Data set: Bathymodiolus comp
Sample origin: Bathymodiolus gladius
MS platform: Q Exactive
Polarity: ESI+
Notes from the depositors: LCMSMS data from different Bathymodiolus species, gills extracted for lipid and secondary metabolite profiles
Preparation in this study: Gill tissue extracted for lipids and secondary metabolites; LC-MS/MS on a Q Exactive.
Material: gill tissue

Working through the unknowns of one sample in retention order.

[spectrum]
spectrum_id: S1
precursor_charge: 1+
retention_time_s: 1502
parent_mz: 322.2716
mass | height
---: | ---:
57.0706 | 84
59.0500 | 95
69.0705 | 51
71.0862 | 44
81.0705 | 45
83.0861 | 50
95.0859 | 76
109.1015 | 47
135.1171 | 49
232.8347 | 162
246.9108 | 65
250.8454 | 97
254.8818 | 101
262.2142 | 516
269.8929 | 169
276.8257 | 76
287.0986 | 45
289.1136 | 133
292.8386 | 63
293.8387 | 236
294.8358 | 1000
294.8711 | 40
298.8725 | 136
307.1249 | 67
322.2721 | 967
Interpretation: Small ions: 95.0859 C7H11+, 69.0705 C5H9+.

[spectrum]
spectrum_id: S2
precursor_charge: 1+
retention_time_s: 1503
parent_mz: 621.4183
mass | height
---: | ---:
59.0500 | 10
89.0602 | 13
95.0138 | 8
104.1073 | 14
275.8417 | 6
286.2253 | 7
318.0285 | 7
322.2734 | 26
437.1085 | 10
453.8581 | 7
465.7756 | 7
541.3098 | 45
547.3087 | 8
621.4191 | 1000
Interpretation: The ion is C30H62NaO11+. Another ion of the same compound would help confirm this.

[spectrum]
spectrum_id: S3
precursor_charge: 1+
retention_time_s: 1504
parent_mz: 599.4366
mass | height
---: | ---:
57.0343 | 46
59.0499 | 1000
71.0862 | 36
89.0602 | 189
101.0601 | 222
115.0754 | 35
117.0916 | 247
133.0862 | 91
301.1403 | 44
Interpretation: Tentatively CC(O)COC(C)COC(C)COC(C)COC(C)COCC(C)OCC(C)OCC(C)OCC(C)OCC(C)O or a related isomer (C30H62O11, [M+H]+). Class: Organooxygen compounds. Confidence 0.52.
Peak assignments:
- 57.0343 C3H5O+
- 59.0499 C3H7O+
- 89.0602 C4H9O2+
- 101.0601 C5H9O2+
- 117.0916 C6H13O2+
- 133.0862 C6H13O3+
Chance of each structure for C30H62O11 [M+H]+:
- 30% PPG (10), CC(O)COC(C)COC(C)COC(C)COC(C)COC(C)COC(C)COC(C)COC(C)COC(C)CO
- 13% CC(O)COC(C)COC(C)COC(C)COC(C)COCC(C)OCC(C)OCC(C)OCC(C)OCC(C)O
- 57% not listed

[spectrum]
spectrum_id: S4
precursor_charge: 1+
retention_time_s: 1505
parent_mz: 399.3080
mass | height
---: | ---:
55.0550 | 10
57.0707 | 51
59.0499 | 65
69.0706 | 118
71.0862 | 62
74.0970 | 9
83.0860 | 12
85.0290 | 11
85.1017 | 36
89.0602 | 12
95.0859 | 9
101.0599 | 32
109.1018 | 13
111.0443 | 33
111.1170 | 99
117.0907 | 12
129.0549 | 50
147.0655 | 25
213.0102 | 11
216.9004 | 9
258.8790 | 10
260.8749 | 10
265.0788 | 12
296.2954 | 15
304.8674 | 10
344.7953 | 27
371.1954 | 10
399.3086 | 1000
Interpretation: Small ions: 147.0655 C6H11O4+, 129.0549 C6H9O3+, 111.1170 C8H15+, 111.0443 C6H7O2+, 109.1018 C8H13+, 101.0599 C5H9O2+, 95.0859 C7H11+, 89.0602 C4H9O2+, 85.1017 C6H13+, 85.0290 C4H5O2+, 83.0860 C6H11+, 74.0970 C4H12N+, 71.0862 C5H11+.

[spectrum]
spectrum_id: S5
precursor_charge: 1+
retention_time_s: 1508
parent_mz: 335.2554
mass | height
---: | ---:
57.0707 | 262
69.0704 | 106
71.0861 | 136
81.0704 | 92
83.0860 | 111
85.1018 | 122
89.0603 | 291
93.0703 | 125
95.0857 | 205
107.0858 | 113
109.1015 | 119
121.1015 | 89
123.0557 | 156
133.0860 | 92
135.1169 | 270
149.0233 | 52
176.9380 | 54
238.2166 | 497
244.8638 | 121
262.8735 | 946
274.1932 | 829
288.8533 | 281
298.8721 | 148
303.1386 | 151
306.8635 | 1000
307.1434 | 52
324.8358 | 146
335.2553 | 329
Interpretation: Small ions: 135.1169 C10H15+, 133.0860 C6H13O3+, 123.0557 C6H7N2O+, 121.1015 C9H13+, 109.1015 C8H13+, 107.0858 C8H11+, 95.0857 C7H11+, 93.0703 C7H9+, 89.0603 C4H9O2+, 85.1018 C6H13+, 83.0860 C6H11+, 81.0704 C6H9+, 71.0861 C5H11+, 69.0704 C5H9+.

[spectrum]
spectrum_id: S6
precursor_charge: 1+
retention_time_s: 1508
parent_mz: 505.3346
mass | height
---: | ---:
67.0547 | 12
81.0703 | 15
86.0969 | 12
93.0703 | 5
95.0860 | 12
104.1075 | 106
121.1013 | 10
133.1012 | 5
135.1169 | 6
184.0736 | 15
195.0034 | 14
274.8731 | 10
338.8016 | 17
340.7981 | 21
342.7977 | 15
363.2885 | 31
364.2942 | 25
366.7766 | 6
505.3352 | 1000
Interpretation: Small ions: 135.1169 C10H15+, 121.1013 C9H13+, 104.1075 C5H14NO+, 95.0860 C7H11+, 86.0969 C5H12N+, 81.0703 C6H9+, 67.0547 C5H7+.

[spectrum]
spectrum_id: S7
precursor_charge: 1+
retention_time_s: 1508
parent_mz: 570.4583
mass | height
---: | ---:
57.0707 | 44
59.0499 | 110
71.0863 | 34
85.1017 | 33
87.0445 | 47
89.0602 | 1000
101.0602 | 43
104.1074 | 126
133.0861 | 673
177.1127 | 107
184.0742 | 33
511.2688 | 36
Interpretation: Tentative composition C29H64NO9+. Confidence 0.66.
Peak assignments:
- 57.0707 C4H9+
- 59.0499 C3H7O+
- 87.0445 C4H7O2+
- 89.0602 C4H9O2+
- 101.0602 C5H9O2+
- 133.0861 C6H13O3+
- 177.1127 C8H17O4+
Chance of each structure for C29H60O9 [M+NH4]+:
- 13% CCCCCCCCCCCCCOCCOCCOCCOCCOCCOCCOCCOCCO
- 4% CCCCCCCCCCCCOCC(C)OCCOCCOCCOCCOCCOCCOCCO
- 83% not listed

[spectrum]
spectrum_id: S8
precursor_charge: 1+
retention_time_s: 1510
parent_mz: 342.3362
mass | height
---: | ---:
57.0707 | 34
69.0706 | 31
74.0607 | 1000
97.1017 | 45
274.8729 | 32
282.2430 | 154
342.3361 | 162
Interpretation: C21H44NO2+; most likely C21H43NO2 as [M+H]+. No structure assigned. Confidence 0.88.
Peak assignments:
- 74.0607 C3H8NO+
- 97.1017 C7H13+
- 342.3361 C21H44NO2+ precursor

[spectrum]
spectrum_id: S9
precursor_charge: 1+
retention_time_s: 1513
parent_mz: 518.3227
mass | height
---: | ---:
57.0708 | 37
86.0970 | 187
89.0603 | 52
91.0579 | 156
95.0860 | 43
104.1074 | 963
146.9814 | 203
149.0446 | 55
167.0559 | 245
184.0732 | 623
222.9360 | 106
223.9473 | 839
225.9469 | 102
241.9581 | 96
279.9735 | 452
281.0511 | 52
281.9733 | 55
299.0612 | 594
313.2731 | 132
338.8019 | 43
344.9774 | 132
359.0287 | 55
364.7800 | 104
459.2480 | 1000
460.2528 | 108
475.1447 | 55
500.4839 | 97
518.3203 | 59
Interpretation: Tentative composition C24H50NNaO7P+.

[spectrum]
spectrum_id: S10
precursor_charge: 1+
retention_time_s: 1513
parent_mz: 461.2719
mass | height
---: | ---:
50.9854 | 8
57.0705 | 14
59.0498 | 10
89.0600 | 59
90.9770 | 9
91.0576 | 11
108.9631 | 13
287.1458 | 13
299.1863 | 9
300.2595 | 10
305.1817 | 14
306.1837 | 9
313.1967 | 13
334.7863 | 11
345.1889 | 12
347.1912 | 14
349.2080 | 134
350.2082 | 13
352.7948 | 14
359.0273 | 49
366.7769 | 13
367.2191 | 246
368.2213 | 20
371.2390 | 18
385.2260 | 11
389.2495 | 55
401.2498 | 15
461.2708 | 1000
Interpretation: Tentative composition C21H42NaO9+. This spectrum alone may not be enough to confirm it.

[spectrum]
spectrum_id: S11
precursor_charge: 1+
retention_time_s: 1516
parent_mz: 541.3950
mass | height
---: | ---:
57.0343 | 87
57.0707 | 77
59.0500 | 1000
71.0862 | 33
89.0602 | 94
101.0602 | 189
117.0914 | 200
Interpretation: [M+H]+ of C27H56O10; probably PPG (9), CC(O)COC(C)COC(C)COC(C)COC(C)COC(C)COC(C)COC(C)COC(C)CO or a near isomer. Class: Organooxygen compounds. Confidence 0.90.
Peak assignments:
- 57.0343 C3H5O+
- 57.0707 C4H9+
- 59.0500 C3H7O+
- 89.0602 C4H9O2+
- 101.0602 C5H9O2+
- 117.0914 C6H13O2+
Chance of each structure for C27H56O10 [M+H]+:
- 45% PPG (9), CC(O)COC(C)COC(C)COC(C)COC(C)COC(C)COC(C)COC(C)COC(C)CO
- 55% not listed

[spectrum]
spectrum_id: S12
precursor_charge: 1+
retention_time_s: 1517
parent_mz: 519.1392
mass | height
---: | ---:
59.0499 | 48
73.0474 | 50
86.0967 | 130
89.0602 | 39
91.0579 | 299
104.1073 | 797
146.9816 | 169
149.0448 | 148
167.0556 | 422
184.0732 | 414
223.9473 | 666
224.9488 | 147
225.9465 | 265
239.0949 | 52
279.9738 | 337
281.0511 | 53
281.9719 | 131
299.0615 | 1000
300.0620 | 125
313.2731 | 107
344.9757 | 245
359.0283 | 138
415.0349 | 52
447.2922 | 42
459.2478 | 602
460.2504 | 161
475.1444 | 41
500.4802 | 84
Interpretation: Reads as siloxane background ion. This scan alone may not settle the call. Confidence 0.93.

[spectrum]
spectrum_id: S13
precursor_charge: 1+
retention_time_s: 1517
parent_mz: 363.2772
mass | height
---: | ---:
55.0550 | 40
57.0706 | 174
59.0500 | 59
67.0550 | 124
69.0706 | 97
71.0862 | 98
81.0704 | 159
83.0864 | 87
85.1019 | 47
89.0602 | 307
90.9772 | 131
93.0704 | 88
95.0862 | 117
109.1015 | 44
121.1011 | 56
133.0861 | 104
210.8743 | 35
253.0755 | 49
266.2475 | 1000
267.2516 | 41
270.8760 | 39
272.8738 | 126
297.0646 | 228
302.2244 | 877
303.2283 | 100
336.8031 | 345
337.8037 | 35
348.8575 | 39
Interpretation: Small ions: 133.0861 C6H13O3+, 121.1011 C9H13+, 95.0862 C7H11+, 93.0704 C7H9+, 89.0602 C4H9O2+, 81.0704 C6H9+, 71.0862 C5H11+.

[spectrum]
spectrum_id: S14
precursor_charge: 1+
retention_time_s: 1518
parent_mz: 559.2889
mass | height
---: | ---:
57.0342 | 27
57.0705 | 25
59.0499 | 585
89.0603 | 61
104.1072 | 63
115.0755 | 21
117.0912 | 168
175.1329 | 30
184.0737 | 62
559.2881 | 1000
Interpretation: Small ions: 117.0912 C6H13O2+, 104.1072 C5H14NO+, 89.0603 C4H9O2+.

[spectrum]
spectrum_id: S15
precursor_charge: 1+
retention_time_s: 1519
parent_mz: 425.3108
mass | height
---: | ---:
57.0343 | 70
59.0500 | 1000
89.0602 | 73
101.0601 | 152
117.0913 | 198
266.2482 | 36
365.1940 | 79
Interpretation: [M+H]+ of C21H44O8, probably PPG (7), CC(O)COC(C)COC(C)COC(C)COC(C)COC(C)COC(C)CO. Class: Organooxygen compounds. Confidence 0.71.
Peak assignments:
- 57.0343 C3H5O+
- 59.0500 C3H7O+
- 89.0602 C4H9O2+ from *COC(C)CO
- 101.0601 C5H9O2+
- 117.0913 C6H13O2+
Chance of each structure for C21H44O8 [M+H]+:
- 71% PPG (7), CC(O)COC(C)COC(C)COC(C)COC(C)COC(C)COC(C)CO
- 29% not listed

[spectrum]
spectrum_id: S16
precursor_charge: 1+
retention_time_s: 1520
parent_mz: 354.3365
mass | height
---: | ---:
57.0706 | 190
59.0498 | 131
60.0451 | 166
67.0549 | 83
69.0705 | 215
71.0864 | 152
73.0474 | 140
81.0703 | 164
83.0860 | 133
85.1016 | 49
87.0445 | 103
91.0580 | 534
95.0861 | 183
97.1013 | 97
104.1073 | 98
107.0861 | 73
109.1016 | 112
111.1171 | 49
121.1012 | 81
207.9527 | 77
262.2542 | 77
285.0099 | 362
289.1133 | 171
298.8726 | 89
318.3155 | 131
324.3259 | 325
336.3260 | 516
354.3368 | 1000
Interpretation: The ion is C22H44NO2+.

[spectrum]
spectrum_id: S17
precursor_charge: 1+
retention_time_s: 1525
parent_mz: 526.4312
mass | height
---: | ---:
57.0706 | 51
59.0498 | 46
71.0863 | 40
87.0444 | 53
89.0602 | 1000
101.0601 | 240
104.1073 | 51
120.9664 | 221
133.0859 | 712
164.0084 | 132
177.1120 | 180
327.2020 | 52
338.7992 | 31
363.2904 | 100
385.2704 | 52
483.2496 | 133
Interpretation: Tentative composition C27H60NO8+. Class: Organooxygen compounds. Confidence 0.65.
Peak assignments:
- 57.0706 C4H9+
- 59.0498 C3H7O+
- 71.0863 C5H11+
- 87.0444 C4H7O2+
- 101.0601 C5H9O2+
- 327.2020 C14H31O8+ (loss of C13H29N)

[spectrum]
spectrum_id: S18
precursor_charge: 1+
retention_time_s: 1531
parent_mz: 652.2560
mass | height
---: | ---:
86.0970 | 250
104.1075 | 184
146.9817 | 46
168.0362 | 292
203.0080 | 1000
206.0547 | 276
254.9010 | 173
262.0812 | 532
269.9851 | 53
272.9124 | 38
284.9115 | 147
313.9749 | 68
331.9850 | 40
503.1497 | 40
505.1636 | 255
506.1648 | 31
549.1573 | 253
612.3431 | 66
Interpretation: Small ions: 104.1075 C5H14NO+, 86.0970 C5H12N+.

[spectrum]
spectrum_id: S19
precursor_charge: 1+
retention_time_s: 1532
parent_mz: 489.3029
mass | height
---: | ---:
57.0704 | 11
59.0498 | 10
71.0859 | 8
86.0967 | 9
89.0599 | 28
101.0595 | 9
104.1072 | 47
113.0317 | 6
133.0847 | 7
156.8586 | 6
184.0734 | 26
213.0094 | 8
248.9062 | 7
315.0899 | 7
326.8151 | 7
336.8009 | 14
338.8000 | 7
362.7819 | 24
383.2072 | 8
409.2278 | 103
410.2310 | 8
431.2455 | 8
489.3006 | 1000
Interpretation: Small ions: 104.1072 C5H14NO+, 101.0595 C5H9O2+, 89.0599 C4H9O2+, 86.0967 C5H12N+, 71.0859 C5H11+, 59.0498 C3H7O+, 57.0704 C4H9+.
